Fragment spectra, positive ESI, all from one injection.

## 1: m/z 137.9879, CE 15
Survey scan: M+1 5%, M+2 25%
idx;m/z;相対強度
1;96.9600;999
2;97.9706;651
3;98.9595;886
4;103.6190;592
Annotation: Reads as inorganic or metal-containing ion. This scan alone may not settle the call. Confidence 0.78. Retention 0.1 min.

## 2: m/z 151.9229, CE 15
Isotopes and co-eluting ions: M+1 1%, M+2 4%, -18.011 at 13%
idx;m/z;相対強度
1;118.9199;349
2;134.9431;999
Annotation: Reads as inorganic or metal-containing ion. This scan alone may not settle the call. Confidence 0.78. Retention 0.1 min.

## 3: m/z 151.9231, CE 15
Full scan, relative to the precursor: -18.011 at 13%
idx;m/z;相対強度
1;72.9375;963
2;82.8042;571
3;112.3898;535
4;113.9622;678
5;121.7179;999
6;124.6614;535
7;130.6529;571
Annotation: Reads as inorganic or metal-containing ion. This scan alone may not settle the call. Confidence 0.76. Retention 0.3 min.

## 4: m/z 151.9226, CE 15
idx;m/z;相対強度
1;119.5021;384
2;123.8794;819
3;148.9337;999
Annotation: Reads as inorganic or metal-containing ion. This scan alone may not settle the call. Confidence 0.78. Retention 0.4 min.

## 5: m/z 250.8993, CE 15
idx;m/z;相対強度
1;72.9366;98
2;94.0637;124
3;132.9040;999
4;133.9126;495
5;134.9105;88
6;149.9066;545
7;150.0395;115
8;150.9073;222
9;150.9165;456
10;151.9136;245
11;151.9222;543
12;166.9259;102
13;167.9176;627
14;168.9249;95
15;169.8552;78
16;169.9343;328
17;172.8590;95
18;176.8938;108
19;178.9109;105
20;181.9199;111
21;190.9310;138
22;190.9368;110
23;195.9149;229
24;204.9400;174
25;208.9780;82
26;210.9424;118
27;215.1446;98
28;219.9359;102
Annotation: Reads as inorganic or metal-containing ion. This scan alone may not settle the call. Confidence 0.78. Retention 0.4 min.

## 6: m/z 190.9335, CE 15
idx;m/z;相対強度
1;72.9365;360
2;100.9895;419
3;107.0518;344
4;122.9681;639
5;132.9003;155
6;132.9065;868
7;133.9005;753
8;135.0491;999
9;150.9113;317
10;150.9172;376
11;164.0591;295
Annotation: Reads as inorganic or metal-containing ion. This scan alone may not settle the call. Confidence 0.78. Retention 0.5 min.

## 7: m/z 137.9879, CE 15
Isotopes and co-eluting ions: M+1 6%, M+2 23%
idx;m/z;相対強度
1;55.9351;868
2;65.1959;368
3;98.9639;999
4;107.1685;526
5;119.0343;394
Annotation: Reads as inorganic or metal-containing ion. This scan alone may not settle the call. Confidence 0.78. Retention 0.5 min.

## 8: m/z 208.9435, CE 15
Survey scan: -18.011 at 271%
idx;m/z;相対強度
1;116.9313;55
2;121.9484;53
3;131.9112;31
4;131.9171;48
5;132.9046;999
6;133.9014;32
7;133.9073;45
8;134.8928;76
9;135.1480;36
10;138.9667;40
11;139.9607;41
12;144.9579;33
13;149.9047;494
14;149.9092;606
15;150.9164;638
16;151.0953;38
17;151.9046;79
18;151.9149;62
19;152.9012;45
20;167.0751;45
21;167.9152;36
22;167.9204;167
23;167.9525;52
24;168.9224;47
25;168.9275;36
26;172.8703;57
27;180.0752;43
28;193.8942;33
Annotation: Reads as inorganic or metal-containing ion. Confidence 0.80. Retention 0.5 min.

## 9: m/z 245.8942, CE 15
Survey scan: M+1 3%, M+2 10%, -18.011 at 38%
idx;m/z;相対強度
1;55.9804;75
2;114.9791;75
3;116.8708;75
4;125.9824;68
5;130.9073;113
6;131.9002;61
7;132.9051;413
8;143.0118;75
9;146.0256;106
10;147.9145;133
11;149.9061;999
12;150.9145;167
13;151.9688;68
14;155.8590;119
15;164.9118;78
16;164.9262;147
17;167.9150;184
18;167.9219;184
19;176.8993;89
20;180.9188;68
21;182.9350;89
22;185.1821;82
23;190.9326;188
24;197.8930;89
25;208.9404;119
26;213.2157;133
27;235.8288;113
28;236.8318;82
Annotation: Reads as inorganic or metal-containing ion. This scan alone may not settle the call. Confidence 0.78. Retention 0.5 min.

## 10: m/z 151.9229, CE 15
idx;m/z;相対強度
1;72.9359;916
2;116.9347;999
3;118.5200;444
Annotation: Reads as inorganic or metal-containing ion. This scan alone may not settle the call. Confidence 0.78. Retention 0.5 min.

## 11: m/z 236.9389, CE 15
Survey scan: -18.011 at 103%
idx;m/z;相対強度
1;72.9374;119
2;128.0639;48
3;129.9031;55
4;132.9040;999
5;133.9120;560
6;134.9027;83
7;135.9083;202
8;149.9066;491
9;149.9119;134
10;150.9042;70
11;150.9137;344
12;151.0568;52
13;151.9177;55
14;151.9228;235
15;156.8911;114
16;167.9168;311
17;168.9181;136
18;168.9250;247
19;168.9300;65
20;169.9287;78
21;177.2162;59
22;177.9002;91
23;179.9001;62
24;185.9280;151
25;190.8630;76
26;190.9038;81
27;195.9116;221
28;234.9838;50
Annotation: Reads as inorganic or metal-containing ion. Confidence 0.80. Retention 0.6 min.

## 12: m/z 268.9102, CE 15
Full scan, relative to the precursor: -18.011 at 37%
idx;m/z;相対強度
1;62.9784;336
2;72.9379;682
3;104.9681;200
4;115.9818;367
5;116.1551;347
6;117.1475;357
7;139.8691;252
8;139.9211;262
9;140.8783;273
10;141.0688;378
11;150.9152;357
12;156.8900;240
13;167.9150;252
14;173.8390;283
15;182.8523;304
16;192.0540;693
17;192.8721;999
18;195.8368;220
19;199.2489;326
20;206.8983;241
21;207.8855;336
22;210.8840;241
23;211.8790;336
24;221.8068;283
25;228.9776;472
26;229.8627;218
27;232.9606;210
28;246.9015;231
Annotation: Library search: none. Formula: undetermined. Mass differences fit C5H7NO3 to 139.8691. Retention 0.6 min.

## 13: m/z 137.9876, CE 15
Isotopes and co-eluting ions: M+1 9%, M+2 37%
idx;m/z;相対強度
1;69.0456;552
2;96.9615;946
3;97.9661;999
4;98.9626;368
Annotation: Reads as inorganic or metal-containing ion. This scan alone may not settle the call. Confidence 0.78. Retention 0.6 min.

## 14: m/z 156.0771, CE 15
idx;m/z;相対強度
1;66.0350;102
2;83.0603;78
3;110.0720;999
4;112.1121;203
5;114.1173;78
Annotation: Ion formula C6H10N3O2+; adduct and structure open. This scan alone may not settle the call. Confidence 0.98. The spectrum may be mixed. Retention 0.7 min.
Peak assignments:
  66.0350: C4H4N+ (C2H6N2O2 lost)
  83.0603: C4H7N2+ (C2H3NO2 lost)
  110.0720: C5H8N3+ (CH2O2 lost)
Possible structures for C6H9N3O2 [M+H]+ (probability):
  histidine, NC(Cc1c[nH]cn1)C(=O)O: 37%
  [1-amino-2-(1H-imidazol-2-yl)ethyl] formate, NC(Cc1ncc[nH]1)OC=O: 5%
  something else: 58%

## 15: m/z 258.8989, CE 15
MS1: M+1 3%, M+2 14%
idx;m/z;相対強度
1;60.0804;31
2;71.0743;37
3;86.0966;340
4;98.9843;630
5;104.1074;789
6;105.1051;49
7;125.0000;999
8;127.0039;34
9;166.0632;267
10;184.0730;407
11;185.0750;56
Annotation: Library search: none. Formula: undetermined. Retention 0.8 min.

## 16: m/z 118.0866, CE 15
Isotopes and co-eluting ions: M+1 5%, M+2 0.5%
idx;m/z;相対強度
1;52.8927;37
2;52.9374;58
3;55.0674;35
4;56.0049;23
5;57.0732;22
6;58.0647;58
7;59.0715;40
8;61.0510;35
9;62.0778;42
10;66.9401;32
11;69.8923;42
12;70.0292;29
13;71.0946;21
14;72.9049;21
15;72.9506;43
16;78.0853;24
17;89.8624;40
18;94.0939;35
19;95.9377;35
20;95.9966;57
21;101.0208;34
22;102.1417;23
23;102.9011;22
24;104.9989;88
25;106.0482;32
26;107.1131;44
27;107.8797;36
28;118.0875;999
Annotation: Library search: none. Formula: undetermined. Mass differences fit C2H4O2 to 58.0647. Retention 0.8 min.

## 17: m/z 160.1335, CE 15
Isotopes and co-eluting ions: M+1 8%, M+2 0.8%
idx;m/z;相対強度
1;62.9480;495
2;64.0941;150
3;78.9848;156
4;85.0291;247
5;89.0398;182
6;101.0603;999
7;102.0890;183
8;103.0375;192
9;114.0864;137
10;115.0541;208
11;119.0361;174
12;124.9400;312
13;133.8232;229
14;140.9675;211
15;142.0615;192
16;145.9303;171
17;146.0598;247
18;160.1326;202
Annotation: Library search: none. Formula: undetermined. Mass differences fit C3H9N to 101.0603. Retention 0.9 min.

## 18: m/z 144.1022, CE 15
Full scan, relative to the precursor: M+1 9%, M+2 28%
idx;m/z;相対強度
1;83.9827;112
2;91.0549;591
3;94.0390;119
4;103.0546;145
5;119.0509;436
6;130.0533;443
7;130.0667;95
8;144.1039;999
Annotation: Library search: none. Formula: undetermined. Retention 0.9 min.

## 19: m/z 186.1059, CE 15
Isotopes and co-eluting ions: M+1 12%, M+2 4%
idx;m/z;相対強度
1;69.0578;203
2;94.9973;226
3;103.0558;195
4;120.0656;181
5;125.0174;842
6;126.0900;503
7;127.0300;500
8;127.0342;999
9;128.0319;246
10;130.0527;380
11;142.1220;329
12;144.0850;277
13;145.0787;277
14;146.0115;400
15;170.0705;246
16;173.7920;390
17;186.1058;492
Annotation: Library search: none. Formula: undetermined. Mass differences fit C3H9N to 127.0342. Retention 0.9 min.

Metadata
Mass spectrometer: Waters SYNAPT G2-S
